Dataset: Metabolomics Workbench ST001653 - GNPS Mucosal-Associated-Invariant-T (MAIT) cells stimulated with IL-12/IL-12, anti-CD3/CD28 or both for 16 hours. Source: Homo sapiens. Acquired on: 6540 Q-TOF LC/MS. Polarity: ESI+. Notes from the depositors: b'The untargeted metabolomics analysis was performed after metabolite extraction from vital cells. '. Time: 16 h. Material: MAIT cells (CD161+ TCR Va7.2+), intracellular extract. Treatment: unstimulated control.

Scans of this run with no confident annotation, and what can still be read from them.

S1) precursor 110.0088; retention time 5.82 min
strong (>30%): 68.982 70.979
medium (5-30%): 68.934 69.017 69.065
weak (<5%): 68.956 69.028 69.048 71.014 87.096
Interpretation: Reads as inorganic or metal-containing ion. Estimated probability 0.80.

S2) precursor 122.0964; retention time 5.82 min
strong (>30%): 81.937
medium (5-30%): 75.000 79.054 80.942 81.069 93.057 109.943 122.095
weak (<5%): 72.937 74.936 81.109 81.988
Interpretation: Ion C8H12N+, likely [M+H]+ of C8H11N; structure open. Some main peaks are unassigned, so the spectrum may be mixed.

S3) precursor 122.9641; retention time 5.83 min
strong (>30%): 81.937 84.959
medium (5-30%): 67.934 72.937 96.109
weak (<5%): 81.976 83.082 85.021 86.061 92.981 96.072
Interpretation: Reads as inorganic or metal-containing ion. Estimated probability 0.80.

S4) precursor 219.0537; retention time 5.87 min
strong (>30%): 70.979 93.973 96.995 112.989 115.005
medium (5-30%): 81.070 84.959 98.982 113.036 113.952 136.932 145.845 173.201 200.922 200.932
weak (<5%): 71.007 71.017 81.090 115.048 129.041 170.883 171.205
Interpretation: Low-mass fragments fit 81.070 C6H9+. No confident formula. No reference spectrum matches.

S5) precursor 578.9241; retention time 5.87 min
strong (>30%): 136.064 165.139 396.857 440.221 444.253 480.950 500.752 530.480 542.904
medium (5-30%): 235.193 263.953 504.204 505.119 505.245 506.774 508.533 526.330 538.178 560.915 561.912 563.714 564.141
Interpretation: Precursor loses H2O to 560.915, 2 H2O to 542.904, H3PO4 to 480.950. Low-mass fragments fit 165.139 C10H17N2+. No confident formula. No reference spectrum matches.

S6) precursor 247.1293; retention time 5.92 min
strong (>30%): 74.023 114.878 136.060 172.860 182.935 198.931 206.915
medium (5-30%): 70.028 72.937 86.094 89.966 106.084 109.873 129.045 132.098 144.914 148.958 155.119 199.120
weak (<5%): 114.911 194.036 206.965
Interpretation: Low-mass fragments fit 74.023 C2H4NO2+, 70.028 C3H4NO+. No confident formula. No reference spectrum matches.

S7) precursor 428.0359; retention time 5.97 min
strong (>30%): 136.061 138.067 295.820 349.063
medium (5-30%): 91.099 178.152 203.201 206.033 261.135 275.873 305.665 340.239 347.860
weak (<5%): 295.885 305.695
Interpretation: [M+H]+ of C10H15N5O10P2; a weak lead is Adenosine 3',5'-diphosphate, Nc1ncnc2c1ncn2C1OC(COP(=O)(O)O)C(OP(=O)(O)O)C1O or something close to it.

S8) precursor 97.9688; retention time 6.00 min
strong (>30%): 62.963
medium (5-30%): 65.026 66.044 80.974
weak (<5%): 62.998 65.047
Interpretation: Reads as inorganic or metal-containing ion. A better scan would help confirm this. Estimated probability 0.78.

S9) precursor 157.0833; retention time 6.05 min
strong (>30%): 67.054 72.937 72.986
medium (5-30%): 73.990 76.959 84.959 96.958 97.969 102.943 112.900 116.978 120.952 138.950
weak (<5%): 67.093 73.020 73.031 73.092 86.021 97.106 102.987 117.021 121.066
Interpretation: Reads as inorganic or metal-containing ion. Estimated probability 0.80.

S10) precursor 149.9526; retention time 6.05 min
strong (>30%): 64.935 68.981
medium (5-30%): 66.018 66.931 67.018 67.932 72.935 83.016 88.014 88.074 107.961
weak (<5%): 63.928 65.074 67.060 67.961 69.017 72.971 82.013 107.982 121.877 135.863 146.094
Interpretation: Reads as inorganic or metal-containing ion. Estimated probability 0.65.

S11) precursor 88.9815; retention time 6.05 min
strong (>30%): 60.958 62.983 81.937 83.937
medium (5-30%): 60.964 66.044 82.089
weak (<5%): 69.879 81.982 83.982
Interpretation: Reads as inorganic or metal-containing ion. Estimated probability 0.80.

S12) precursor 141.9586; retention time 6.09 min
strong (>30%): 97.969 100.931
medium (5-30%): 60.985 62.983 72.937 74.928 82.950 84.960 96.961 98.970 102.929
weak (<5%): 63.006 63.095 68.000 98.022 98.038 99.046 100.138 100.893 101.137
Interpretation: Reads as inorganic or metal-containing ion. Estimated probability 0.80.

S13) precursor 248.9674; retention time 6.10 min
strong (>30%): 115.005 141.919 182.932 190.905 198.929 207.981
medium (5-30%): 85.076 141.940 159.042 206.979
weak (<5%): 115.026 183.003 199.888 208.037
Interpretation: Reads as inorganic or metal-containing ion. Estimated probability 0.65.

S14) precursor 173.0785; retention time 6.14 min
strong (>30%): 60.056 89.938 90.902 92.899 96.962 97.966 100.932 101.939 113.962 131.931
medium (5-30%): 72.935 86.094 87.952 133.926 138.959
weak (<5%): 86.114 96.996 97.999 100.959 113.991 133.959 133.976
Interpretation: Reads as inorganic or metal-containing ion. Estimated probability 0.80.

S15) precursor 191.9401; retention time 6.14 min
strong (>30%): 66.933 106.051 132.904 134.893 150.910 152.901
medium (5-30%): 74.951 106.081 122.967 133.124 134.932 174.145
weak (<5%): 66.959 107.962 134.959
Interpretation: Reads as inorganic or metal-containing ion. Estimated probability 0.65.

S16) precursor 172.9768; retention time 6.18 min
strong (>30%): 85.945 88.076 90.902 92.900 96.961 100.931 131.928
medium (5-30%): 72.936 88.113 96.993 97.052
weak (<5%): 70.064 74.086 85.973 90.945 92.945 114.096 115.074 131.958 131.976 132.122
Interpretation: Reads as inorganic or metal-containing ion. Estimated probability 0.80.

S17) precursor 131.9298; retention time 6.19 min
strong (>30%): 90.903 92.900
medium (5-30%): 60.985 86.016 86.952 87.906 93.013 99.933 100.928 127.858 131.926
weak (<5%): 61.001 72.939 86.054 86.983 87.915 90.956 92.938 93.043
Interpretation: Reads as inorganic or metal-containing ion. Estimated probability 0.80.

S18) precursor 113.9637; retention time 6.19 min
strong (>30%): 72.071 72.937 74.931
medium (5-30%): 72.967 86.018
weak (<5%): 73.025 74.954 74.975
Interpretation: Reads as inorganic or metal-containing ion. Estimated probability 0.65.

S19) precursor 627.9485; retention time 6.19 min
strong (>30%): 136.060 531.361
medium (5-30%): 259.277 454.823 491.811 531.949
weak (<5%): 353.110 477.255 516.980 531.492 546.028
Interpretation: [M+H]+ of C24H17BrCl2FN3O5S; best candidate, uncertain: Elsulfavirine, CCC(=O)NS(=O)(=O)c1ccc(NC(=O)Cc2ccc(Br)c(Oc3cc(Cl)cc(C#N)c3)c2F)c(Cl)c1. Estimated probability 0.52.
Assigned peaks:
136.060 C4H10NO4+

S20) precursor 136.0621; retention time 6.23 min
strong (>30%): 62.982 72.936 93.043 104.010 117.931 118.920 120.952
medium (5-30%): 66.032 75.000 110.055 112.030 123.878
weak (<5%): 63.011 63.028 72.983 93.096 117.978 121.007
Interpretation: Ion formula probably C5H6N5+. A better scan would help confirm this. Some main peaks are unassigned, so the spectrum may be mixed.

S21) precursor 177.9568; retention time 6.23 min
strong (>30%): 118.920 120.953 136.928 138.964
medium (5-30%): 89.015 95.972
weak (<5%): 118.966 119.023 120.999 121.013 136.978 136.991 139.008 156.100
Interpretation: Reads as inorganic or metal-containing ion. Estimated probability 0.80.

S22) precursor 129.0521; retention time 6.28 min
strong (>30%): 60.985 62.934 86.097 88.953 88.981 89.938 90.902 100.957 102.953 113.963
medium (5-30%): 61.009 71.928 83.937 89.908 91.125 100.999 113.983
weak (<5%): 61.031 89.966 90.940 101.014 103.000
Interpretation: Reads as inorganic or metal-containing ion. A better scan would help confirm this. Estimated probability 0.78.
